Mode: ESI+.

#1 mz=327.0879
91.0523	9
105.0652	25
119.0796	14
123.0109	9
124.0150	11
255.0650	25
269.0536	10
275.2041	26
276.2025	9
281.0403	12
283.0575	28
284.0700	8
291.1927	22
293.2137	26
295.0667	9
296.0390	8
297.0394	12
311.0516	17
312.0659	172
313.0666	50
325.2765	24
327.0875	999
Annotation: Likely formula C18H14O6 ([M+H]+, ion C18H15O6+). Eluted at 1033 s.

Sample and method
MS platform: micrOTOF-Q II
Preparation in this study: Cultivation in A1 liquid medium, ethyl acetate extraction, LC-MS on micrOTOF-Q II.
Material: culture extract
Extract: ethyl acetate
Run type: medium control
Medium: A1 liquid medium
Study: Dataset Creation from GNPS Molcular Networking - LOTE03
Tags: Marine, Bacteria
